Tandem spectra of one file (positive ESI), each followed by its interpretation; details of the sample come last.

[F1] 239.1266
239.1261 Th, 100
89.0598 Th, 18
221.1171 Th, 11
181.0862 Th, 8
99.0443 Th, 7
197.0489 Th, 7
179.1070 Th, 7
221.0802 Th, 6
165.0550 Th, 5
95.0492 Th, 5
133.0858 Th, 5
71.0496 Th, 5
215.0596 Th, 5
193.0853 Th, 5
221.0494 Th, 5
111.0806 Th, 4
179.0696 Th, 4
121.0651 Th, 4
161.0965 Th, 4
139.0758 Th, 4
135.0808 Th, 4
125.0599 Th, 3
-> Ion C11H20NaO4+, likely [M+Na]+ of C11H20O4; structure open. A better scan would help confirm this. RT = 1.2 min.
Peak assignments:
- 71.0496 C4H7O+
- 89.0598 C4H9O2+
- 95.0492 C6H7O+
- 99.0443 C5H7O2+
- 111.0806 C7H11O+
- 121.0651 C8H9O+
- 125.0599 C7H9O2+
- 133.0858 C6H13O3+
- 135.0808 C9H11O+
- 139.0758 C8H11O2+
- 161.0965 C11H13O+ (H7NaO3 lost)
- 179.1070 C11H15O2+ (H5NaO2 lost)
- 239.1261 C11H20NaO4+ (precursor)

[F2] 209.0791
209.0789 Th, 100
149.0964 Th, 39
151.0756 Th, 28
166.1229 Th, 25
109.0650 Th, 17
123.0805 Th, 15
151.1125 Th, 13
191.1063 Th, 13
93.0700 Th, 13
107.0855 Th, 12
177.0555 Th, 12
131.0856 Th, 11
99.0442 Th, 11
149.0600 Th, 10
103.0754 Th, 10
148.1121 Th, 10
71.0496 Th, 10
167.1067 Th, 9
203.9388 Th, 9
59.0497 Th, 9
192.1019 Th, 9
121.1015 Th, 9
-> Ion formula probably C9H14NaO4+. A better scan would help confirm this. RT = 1.0 min.
Peak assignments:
- 59.0497 C3H7O+
- 71.0496 C4H7O+
- 93.0700 C7H9+
- 99.0442 C5H7O2+
- 103.0754 C5H11O2+
- 107.0855 C8H11+
- 109.0650 C7H9O+
- 123.0805 C8H11O+ (CH3NaO3 lost)
- 149.0600 C9H9O2+ (H5NaO2 lost)
- 151.0756 C9H11O2+ (H3NaO2 lost)
- 209.0789 C9H14NaO4+ (precursor)

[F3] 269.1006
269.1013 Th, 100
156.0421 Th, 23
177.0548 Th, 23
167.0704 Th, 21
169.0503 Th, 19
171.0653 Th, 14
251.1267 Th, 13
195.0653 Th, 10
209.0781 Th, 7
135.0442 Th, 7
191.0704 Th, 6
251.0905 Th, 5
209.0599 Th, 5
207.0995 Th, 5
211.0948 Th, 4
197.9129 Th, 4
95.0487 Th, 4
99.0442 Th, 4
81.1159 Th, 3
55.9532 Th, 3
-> Ranked ion formulas (unconfirmed): C11H18NaO6+ (score 0.22, explains 75%). Precursor loses H2O to 251.0905. Low-mass fragments fit 99.0442 C5H7O2+. RT = 1.0 min

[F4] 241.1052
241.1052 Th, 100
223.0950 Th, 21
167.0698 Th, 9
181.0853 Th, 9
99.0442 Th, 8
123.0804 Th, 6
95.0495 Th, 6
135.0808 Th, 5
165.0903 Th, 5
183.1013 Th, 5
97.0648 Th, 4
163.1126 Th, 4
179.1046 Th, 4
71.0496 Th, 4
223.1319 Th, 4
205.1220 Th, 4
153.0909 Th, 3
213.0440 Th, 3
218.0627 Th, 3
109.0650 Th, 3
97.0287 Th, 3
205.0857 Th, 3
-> Ion formula probably C10H18NaO5+. RT = 1.2 min.
Peak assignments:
- 71.0496 C4H7O+
- 95.0495 C6H7O+
- 97.0287 C5H5O2+
- 97.0648 C6H9O+
- 99.0442 C5H7O2+
- 109.0650 C7H9O+
- 123.0804 C8H11O+
- 135.0808 C9H11O+
- 153.0909 C9H13O2+ (CH5NaO3 lost)
- 165.0903 C10H13O2+ (H5NaO3 lost)
- 167.0698 C9H11O3+ (CH7NaO2 lost)
- 179.1046 C9H16NaO2+ (CH2O3 lost)
- 181.0853 C10H13O3+ (H5NaO2 lost)
- 183.1013 C10H15O3+ (H3NaO2 lost)
- 223.0950 C10H16NaO4+ (H2O lost)
- 241.1052 C10H18NaO5+ (precursor)

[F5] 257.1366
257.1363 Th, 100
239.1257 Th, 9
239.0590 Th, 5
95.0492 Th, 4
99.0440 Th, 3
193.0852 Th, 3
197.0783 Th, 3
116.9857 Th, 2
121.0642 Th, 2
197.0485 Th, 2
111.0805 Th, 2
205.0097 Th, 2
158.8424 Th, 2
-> Ion C11H22NaO5+, likely [M+Na]+ of C11H22O5; structure open. A better scan would help confirm this. RT = 1.1 min.
Peak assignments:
- 95.0492 C6H7O+
- 99.0440 C5H7O2+
- 111.0805 C7H11O+
- 121.0642 C8H9O+
- 197.0783 C8H14NaO4+ (C3H8O lost)
- 239.1257 C11H20NaO4+ (H2O lost)
- 257.1363 C11H22NaO5+ (precursor)

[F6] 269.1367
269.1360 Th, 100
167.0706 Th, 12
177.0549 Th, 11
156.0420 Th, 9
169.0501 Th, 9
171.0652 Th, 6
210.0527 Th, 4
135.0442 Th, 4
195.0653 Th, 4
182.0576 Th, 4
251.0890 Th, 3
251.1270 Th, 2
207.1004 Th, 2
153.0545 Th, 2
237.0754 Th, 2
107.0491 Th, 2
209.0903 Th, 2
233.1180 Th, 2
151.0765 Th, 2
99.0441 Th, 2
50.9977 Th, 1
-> Precursor loses H2O to 251.1270. Low-mass fragments fit 153.0545 C8H9O3+, 107.0491 C7H7O+, 99.0441 C5H7O2+. RT = 1.1 min

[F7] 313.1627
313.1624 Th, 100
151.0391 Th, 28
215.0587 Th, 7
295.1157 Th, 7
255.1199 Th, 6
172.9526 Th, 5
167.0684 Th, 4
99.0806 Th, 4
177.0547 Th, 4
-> Ion formula probably C14H26NaO6+. A better scan would help confirm this. RT = 1.1 min.
Peak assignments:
- 99.0806 C6H11O+
- 151.0391 C8H7O3+
- 167.0684 C7H12NaO3+
- 255.1199 C11H20NaO5+ (C3H6O lost)
- 313.1624 C14H26NaO6+ (precursor)

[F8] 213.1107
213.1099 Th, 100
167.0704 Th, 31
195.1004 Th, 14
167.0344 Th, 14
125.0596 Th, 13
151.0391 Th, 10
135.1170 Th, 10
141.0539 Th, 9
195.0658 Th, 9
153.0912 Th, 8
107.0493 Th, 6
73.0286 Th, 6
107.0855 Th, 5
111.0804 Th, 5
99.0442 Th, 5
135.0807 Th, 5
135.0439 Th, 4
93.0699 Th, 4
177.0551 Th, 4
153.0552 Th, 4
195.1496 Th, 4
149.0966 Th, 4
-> Ion formula probably C9H18NaO4+. This spectrum alone may not be enough to confirm it. RT = 1.2 min

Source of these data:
Species: Homo sapiens
Mass spectrometer: Q Exactive
Material: saliva swab
Method: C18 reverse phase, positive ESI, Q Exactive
Time: day 11
Clinical group: Staphylococcus aureus device infection
Treatment: bacteriophage therapy with antibiotics
Extract: methanol-water (4:1)
Dataset: Bacteriophage
Keywords: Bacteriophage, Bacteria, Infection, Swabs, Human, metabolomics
